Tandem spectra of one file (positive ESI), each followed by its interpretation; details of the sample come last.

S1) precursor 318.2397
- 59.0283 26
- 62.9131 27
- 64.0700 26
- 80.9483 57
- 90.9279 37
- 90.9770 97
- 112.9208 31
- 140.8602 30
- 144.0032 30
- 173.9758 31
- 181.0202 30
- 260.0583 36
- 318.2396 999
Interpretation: Composition C18H33NNaO2+; not identified further. Another ion of the same compound would help confirm this. Observed at 5.6 min.

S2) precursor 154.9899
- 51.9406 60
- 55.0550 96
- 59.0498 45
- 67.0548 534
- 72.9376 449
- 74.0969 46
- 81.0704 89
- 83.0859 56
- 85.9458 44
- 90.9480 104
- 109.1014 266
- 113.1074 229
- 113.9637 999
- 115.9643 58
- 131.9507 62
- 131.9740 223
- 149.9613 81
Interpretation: Reads as iron adduct ion (FeC4H7N2O+). Estimated probability 0.94. Observed at 5.4 min.

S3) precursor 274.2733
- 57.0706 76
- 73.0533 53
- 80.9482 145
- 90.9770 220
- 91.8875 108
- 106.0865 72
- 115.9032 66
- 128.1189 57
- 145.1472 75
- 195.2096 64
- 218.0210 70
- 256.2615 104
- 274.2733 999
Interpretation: Composition C16H36NO2+; not identified further. A better scan would help confirm this. Observed at 5.3 min.

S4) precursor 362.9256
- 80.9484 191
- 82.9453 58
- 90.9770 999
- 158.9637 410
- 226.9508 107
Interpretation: Reads as salt cluster ion (C5H5O10Na6+). Estimated probability 0.94. Observed at 5.6 min.

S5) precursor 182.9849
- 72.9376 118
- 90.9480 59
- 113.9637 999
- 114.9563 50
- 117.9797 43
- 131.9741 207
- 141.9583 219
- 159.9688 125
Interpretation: Likely inorganic or metal-containing ion. Estimated probability 0.80. Observed at 5.6 min.

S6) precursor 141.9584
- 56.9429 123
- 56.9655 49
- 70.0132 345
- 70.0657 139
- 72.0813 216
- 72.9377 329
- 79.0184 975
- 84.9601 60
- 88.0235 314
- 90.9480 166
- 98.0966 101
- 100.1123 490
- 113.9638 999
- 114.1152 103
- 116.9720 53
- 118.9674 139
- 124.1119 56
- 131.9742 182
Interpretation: Reads as iron adduct ion (FeC3H4NO2+). A better scan would help confirm this. Estimated probability 0.95. Observed at 5.6 min.

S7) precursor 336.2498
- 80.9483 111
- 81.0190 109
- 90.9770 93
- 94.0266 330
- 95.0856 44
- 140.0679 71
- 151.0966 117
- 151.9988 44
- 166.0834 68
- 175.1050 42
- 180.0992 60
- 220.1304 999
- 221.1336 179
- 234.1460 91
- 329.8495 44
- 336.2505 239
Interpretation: Ion C18H35NNaO3+, likely [M+Na]+ of C18H35NO3; structure open. A better scan would help confirm this. Estimated probability 0.74. Observed at 5.3 min.
Peak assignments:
- 94.0266 C3H5NNaO+
- 95.0856 C7H11+
- 140.0679 C5H11NNaO2+ (loss of C13H24O)
- 166.0834 C7H13NNaO2+ (loss of C11H22O)
- 180.0992 C8H15NNaO2+ (loss of C10H20O)
- 220.1304 C11H19NNaO2+ (loss of C7H16O)
- 234.1460 C12H21NNaO2+ (loss of C6H14O)
- 336.2505 C18H35NNaO3+ (precursor)

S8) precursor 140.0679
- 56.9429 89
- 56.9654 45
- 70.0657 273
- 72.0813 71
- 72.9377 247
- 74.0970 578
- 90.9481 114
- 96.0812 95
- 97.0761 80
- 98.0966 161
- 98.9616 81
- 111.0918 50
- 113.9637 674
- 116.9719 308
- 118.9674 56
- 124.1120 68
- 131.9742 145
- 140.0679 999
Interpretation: No confident match or formula. Observed at 5.5 min.

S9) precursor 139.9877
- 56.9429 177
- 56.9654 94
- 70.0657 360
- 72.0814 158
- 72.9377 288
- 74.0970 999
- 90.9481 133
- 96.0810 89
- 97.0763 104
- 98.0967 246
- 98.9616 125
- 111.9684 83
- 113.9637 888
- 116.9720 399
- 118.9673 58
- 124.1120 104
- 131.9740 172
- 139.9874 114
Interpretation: Likely inorganic or metal-containing ion. A better scan would help confirm this. Estimated probability 0.78. Observed at 5.5 min.

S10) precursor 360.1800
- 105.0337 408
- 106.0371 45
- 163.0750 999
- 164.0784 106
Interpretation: Likely Di(propylene glycol) dibenzoate, CC(COCC(C)OC(=O)c1ccccc1)OC(=O)c1ccccc1 or a close isomer (C20H22O5, [M+NH4]+). Likely class: Benzene and substituted derivatives. A better scan would help confirm this. Estimated probability 0.72. Observed at 5.6 min.
Structure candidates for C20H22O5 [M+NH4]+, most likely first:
- Di(propylene glycol) dibenzoate, CC(COCC(C)OC(=O)c1ccccc1)OC(=O)c1ccccc1 (0.25)
- 2-(2-benzoyloxypropoxy)propyl benzoate, CC(COC(=O)c1ccccc1)OCC(C)OC(=O)c1ccccc1 (0.11)
- 2-(1-benzoyloxypropan-2-yloxy)propyl benzoate, CC(COC(=O)c1ccccc1)OC(C)COC(=O)c1ccccc1 (0.04)
- 3-(3-benzoyloxypropoxy)propyl benzoate, O=C(OCCCOCCCOC(=O)c1ccccc1)c1ccccc1 (0.04)
- not listed (0.56)
Peak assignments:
- 105.0337 C7H5O+
- 163.0750 C10H11O2+ (loss of C10H15NO3)

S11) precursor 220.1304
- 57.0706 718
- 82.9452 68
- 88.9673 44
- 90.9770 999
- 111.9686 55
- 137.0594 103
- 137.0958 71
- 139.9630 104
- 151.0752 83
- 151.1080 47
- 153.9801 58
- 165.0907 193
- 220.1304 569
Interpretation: Likely inorganic or metal-containing ion. A better scan would help confirm this. Estimated probability 0.78. Observed at 5.3 min.

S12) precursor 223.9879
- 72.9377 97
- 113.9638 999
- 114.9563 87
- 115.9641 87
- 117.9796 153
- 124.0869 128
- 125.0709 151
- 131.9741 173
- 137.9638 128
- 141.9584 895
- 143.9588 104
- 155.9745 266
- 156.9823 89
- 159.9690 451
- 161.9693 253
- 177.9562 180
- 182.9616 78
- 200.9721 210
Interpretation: Likely inorganic or metal-containing ion. Estimated probability 0.80. Observed at 5.6 min.

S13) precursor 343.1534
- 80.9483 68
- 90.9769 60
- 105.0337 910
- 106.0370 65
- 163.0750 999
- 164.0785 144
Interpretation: Ion C20H23O5+, likely [M+H]+ of C20H22O5; structure open. A better scan would help confirm this. Estimated probability 0.74. Observed at 5.6 min.
Structure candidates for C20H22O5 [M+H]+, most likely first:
- Di(propylene glycol) dibenzoate, CC(COCC(C)OC(=O)c1ccccc1)OC(=O)c1ccccc1 (0.16)
- 2-(2-benzoyloxypropoxy)propyl benzoate, CC(COC(=O)c1ccccc1)OCC(C)OC(=O)c1ccccc1 (0.16)
- 3-(3-benzoyloxypropoxy)propyl benzoate, O=C(OCCCOCCCOC(=O)c1ccccc1)c1ccccc1 (0.10)
- not listed (0.58)
Peak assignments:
- 105.0337 C7H5O+
- 163.0750 C10H11O2+ (loss of C10H12O3)

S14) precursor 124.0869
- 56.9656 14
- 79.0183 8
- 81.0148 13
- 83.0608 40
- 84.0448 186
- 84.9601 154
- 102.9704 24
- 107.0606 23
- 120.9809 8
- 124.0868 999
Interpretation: Composition C6H10N3+; not identified further. A better scan would help confirm this. Observed at 5.5 min.

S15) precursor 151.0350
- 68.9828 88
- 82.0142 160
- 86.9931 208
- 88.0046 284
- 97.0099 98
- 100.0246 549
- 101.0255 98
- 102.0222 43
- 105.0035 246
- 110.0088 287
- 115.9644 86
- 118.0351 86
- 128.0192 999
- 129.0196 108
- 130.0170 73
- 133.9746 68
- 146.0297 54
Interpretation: Reads as magnesium adduct ion (MgC5H7N2O2+). Estimated probability 0.79. Observed at 5.5 min.

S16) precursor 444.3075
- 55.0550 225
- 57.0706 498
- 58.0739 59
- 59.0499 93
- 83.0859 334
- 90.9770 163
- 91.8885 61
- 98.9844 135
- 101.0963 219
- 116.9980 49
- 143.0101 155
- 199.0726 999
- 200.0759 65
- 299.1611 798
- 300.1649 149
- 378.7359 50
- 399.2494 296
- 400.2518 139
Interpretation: Ion C20H47NO7P+, likely [M+NH4]+ of C20H43O7P; structure open. Estimated probability 0.87. Observed at 5.6 min.
Peak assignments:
- 55.0550 C4H7+
- 57.0706 C4H9+
- 59.0499 C3H7O+
- 83.0859 C6H11+
- 98.9844 H4O4P+
- 101.0963 C6H13O+
- 143.0101 C2H8O5P+
- 199.0726 C6H16O5P+
- 299.1611 C12H28O6P+ (loss of C8H19NO)
- 399.2494 C18H40O7P+ (loss of C2H7N)

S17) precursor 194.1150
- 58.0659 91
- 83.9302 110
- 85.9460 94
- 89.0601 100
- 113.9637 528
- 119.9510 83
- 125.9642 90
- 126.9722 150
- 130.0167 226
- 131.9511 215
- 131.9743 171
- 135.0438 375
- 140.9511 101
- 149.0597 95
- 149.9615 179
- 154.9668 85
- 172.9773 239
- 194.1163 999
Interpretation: Likely inorganic or metal-containing ion. A better scan would help confirm this. Estimated probability 0.74. Observed at 5.4 min.

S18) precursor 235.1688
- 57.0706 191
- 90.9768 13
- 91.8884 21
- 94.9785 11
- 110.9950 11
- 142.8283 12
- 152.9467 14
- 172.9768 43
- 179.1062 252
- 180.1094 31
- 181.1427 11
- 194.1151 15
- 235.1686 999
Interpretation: [M+H]+ of C15H22O2, probably 3,5-Ditert-butyl-4-hydroxybenzaldehyde, CC(C)(C)c1cc(C=O)cc(C(C)(C)C)c1O. A better scan would help confirm this. Estimated probability 0.80. Observed at 5.4 min.
Structure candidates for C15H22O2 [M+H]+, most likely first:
- 3,5-Ditert-butyl-4-hydroxybenzaldehyde, CC(C)(C)c1cc(C=O)cc(C(C)(C)C)c1O (0.80)
- 3,5-Di-tert-butylsalicylaldehyde, CC(C)(C)c1cc(C=O)c(O)c(C(C)(C)C)c1 (0.07)
- not listed (0.13)
Peak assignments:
- 57.0706 C4H9+ (*C(C)(C)C)
- 179.1062 C11H15O2+ (*c1cc(C=O)cc(C(C)(C)C)c1O)
- 235.1686 C15H23O2+ (precursor)

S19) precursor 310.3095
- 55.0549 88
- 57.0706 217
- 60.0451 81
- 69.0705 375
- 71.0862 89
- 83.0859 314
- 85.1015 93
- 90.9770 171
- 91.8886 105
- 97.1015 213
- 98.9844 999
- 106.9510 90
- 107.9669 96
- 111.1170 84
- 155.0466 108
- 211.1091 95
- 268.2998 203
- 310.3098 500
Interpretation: Composition C20H40NO+; not identified further. A better scan would help confirm this. Observed at 5.3 min.

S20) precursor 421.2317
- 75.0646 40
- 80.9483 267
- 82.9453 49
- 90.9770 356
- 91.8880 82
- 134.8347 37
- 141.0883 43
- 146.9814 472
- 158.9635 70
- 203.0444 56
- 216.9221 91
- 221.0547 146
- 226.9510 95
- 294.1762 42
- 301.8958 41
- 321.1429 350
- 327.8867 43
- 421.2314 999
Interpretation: [M+Na]+ of C18H39O7P, probably Tri(butoxyethyl)phosphate, CCCCOCCOP(=O)(OCCOCCCC)OCCOCCCC. Estimated probability 0.86. Observed at 5.6 min.
Structure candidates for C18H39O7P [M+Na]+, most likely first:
- Tri(butoxyethyl)phosphate, CCCCOCCOP(=O)(OCCOCCCC)OCCOCCCC (0.86)
- not listed (0.14)
Peak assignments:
- 141.0883 C6H14NaO2+
- 146.9814 C2H5NaO4P+
- 203.0444 C6H13NaO4P+
- 221.0547 C6H15NaO5P+
- 321.1429 C12H27NaO6P+ (loss of C6H12O)
- 421.2314 C18H39NaO7P+ (precursor)

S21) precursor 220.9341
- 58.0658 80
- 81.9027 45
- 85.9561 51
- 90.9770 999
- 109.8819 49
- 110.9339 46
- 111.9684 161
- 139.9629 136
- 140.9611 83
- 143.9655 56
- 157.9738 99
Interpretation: Likely inorganic or metal-containing ion. Estimated probability 0.80. Observed at 5.6 min.

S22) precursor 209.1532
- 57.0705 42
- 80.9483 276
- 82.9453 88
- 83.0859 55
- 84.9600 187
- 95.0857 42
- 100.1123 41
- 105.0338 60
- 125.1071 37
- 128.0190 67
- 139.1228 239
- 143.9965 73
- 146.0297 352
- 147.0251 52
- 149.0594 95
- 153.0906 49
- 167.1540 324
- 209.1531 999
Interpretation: Tentative composition C13H21O2+. A better scan would help confirm this. Much of the strong signal is not assigned to this ion. Observed at 5.4 min.

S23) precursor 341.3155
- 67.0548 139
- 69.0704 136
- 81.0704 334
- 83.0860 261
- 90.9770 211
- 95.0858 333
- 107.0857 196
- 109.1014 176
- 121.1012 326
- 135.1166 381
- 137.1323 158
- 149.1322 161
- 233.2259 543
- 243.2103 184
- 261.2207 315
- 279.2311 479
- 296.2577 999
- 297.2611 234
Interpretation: Tentative composition C20H41N2O2+. A better scan would help confirm this. Estimated probability 0.71. Observed at 5.5 min.
Structure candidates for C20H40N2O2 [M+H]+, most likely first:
- CC(C)CCC(CC(=O)NCCCN(C)C)C1CCOC(C)(C)C1 (0.20)
- not listed (0.80)
Peak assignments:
- 67.0548 C5H7+
- 69.0704 C5H9+
- 81.0704 C6H9+
- 83.0860 C6H11+
- 95.0858 C7H11+
- 107.0857 C8H11+
- 109.1014 C8H13+
- 121.1012 C9H13+
- 135.1166 C10H15+
- 137.1323 C10H17+
- 149.1322 C11H17+ (loss of C9H24N2O2)
- 233.2259 C17H29+ (loss of C3H12N2O2)
- 296.2577 C18H34NO2+ (loss of C2H7N)

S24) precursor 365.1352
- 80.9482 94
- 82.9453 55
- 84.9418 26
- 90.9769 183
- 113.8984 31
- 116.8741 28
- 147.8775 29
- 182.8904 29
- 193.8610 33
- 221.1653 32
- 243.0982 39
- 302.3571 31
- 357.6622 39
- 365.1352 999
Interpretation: Tentative composition C20H22NaO5+. Another ion of the same compound would help confirm this. Observed at 5.6 min.

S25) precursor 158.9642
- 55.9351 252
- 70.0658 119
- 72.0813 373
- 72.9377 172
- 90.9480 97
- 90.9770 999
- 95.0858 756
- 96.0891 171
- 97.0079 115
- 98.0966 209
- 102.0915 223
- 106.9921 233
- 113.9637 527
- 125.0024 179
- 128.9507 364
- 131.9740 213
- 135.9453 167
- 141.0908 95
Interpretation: Likely inorganic or metal-containing ion. A better scan would help confirm this. Estimated probability 0.78. Observed at 5.3 min.

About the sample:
Acquired on: Q Exactive
Study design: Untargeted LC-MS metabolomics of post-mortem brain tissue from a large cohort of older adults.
Sample metadata: run type: blank
Dataset: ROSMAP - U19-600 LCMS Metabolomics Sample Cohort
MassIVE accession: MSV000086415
